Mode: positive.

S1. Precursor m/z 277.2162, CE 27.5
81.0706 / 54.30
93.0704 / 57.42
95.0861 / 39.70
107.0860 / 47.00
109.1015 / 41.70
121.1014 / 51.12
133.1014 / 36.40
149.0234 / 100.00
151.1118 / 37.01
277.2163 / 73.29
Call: The ion is C18H29O2+. (p = 1.00).
Peak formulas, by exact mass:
81.0706 C6H9+ loss of C12H20O2
93.0704 C7H9+ loss of C11H20O2
95.0861 C7H11+ loss of C11H18O2
107.0860 C8H11+ loss of C10H18O2
109.1015 C8H13+ loss of C10H16O2
121.1014 C9H13+ loss of C9H16O2
133.1014 C10H13+ loss of C8H16O2
151.1118 C10H15O+ loss of C8H14O
277.2163 C18H29O2+ (precursor)

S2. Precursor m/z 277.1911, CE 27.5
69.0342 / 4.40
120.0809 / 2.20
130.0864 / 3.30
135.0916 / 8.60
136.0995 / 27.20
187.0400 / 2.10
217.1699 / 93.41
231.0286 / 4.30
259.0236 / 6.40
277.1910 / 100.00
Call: Tentative composition C16H25N2O2+. (p = 0.68).
Peak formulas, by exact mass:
69.0342 C4H5O+
135.0916 C8H11N2+ loss of C8H14O2
136.0995 C8H12N2+•
217.1699 C14H21N2+ loss of C2H4O2
277.1910 C16H25N2O2+ (precursor)

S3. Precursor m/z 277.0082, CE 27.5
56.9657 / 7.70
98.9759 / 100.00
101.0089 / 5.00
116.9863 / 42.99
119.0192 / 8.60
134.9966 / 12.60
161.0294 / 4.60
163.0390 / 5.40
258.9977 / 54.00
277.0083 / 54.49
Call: Probably not a sample metabolite as such: calcium adduct ion, CaC4H13O11+. (p = 0.66).

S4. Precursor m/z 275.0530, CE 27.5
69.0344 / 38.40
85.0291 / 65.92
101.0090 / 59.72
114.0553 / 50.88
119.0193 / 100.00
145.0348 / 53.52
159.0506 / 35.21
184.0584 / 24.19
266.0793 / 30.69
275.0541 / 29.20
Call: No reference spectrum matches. No formula scored well. Low-mass fragments fit 114.0553 C5H8NO2+.

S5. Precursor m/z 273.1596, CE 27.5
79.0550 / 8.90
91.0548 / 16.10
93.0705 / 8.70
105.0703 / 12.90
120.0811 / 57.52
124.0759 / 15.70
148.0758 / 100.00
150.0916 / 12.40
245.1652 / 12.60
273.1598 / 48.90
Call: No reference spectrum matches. Tentative formulas, best first: C16H21N2O2+ 0.60. If right, neutral C16H20N2O2, [M+H]+. Under C16H21N2O2+: fragments: 245.1652 C15H21N2O+, 150.0916 C9H12NO+, 148.0758 C9H10NO+, 124.0759 C7H10NO+, 120.0811 C8H10N+, 105.0703 C8H9+, 93.0705 C7H9+, 91.0548 C7H7+, 79.0550 C6H7+. Losses from the precursor: CO to 245.1652.

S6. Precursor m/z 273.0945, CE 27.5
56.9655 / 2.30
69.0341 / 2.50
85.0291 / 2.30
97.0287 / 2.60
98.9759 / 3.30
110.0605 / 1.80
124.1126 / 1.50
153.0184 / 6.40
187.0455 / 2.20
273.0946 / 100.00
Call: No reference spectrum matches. No formula scored well. Low-mass fragments fit 110.0605 C6H8NO+, 97.0287 C5H5O2+.

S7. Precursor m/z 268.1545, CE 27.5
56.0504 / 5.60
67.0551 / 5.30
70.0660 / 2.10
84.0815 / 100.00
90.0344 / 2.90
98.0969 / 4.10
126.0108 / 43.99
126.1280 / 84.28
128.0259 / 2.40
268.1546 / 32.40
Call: C14H22NO4+; most likely C14H21NO4 as [M+H]+. No structure assigned. (p = 0.74).
Peak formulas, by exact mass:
56.0504 C3H6N+
67.0551 C5H7+
84.0815 C5H10N+ loss of C9H12O4
98.0969 C6H12N+ loss of C8H10O4
126.1280 C8H16N+ loss of C6H6O4
268.1546 C14H22NO4+ (precursor)

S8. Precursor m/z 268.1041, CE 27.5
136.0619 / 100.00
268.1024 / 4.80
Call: Likely Adenosine, Nc1ncnc2c1ncn2C1OC(CO)C(O)C1O (C10H13N5O4, [M+H]+). (p = 0.84).
Possible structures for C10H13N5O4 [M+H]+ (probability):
0.84 Adenosine, Nc1ncnc2c1ncn2C1OC(CO)C(O)C1O
0.16 other
Peak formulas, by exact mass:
136.0619 C5H6N5+ protonated adenine
268.1024 C10H14N5O4+ (precursor)

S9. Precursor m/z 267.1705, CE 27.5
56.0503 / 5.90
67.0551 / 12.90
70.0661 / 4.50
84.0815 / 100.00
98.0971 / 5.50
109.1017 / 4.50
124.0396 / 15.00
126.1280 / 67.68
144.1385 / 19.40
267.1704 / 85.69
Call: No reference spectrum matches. No formula scored well. Low-mass fragments fit 144.1385 C8H18NO+, 126.1280 C8H16N+, 124.0396 C6H6NO2+, 98.0971 C6H12N+.

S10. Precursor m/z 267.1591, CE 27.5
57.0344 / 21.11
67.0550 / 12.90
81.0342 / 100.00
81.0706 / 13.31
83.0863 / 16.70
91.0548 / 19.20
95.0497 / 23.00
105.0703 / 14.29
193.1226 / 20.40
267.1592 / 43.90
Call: C15H23O4+; most likely C15H22O4 as [M+H]+. No structure assigned. (p = 0.75).
Possible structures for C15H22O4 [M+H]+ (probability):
0.14 O=C(CCCCCCCc1ccco1)OCC1CO1 (in silico)
0.86 other
Peak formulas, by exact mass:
57.0344 C3H5O+
67.0550 C5H7+
81.0342 C5H5O+ loss of C10H18O3
81.0706 C6H9+ loss of C9H14O4
83.0863 C6H11+ loss of C9H12O4
91.0548 C7H7+ loss of C8H16O4
95.0497 C6H7O+ loss of C9H16O3
105.0703 C8H9+ loss of C7H14O4
193.1226 C12H17O2+ loss of C3H6O2
267.1592 C15H23O4+ (precursor)

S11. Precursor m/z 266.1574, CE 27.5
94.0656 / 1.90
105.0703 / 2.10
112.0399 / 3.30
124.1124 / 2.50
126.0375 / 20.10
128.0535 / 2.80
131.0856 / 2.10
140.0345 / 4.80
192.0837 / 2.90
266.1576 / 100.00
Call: Tentative composition C15H24NOS+. (p = 0.59).
Peak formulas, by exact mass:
94.0656 C6H8N+ loss of C9H16OS
105.0703 C8H9+ loss of C7H15NOS
124.1124 C8H14N+ loss of C7H10OS
126.0375 C6H8NS+ loss of C9H16O
128.0535 C6H10NS+ loss of C9H14O
131.0856 C10H11+ loss of C5H13NOS
192.0837 C11H14NS+ loss of C4H10O
266.1576 C15H24NOS+ (precursor)

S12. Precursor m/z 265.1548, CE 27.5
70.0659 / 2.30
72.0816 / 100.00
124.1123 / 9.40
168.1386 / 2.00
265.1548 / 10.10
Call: [M+H]+ of C14H20N2O3; probably Valylphenylalanine, CC(C)C(N)C(=O)NC(Cc1ccccc1)C(=O)O or a near isomer. (p = 0.74).
Possible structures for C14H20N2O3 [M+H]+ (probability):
0.74 Valylphenylalanine, CC(C)C(N)C(=O)NC(Cc1ccccc1)C(=O)O
0.26 other
Peak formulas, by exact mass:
72.0816 C4H10N+ loss of C10H11NO3
124.1123 C8H14N+ loss of C6H7NO3
265.1548 C14H21N2O3+ (precursor)

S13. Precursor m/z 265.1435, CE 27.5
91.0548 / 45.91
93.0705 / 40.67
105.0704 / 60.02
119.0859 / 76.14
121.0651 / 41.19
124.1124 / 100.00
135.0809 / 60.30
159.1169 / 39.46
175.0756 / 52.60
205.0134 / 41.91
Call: The ion is C15H21O4+. (p = 1.00).
Peak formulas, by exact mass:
91.0548 C7H7+ loss of C8H14O4
93.0705 C7H9+ loss of C8H12O4
105.0704 C8H9+ loss of C7H12O4
119.0859 C9H11+ loss of C6H10O4
121.0651 C8H9O+ loss of C7H12O3
135.0809 C9H11O+ loss of C6H10O3
159.1169 C12H15+ loss of C3H6O4
175.0756 C11H11O2+ loss of C4H10O2

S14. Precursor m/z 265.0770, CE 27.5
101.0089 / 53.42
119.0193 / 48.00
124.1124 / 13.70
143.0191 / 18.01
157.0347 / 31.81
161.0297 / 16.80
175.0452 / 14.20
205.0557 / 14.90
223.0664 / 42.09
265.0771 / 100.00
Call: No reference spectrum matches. No formula scored well. Losses from the precursor: C2H2O to 223.0664, C2H4O2 to 205.0557, C6H10O4 to 119.0193.

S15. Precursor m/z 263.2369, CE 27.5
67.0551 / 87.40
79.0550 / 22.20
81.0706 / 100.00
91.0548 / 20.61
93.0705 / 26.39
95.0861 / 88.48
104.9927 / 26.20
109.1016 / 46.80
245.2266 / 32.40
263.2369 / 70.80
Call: The ion is C18H31O+. (p = 1.00).
Peak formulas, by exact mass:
67.0551 C5H7+ loss of C13H24O
79.0550 C6H7+ loss of C12H24O
81.0706 C6H9+ loss of C12H22O
91.0548 C7H7+ loss of C11H24O
93.0705 C7H9+ loss of C11H22O
95.0861 C7H11+ loss of C11H20O
109.1016 C8H13+ loss of C10H18O
245.2266 C18H29+ loss of H2O
263.2369 C18H31O+ (precursor)

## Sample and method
Study organism: Punica granatum
Acquired on: Q Exactive
Study: Reference metabolome of Punica granatum, several tissues, redundant spectra removed
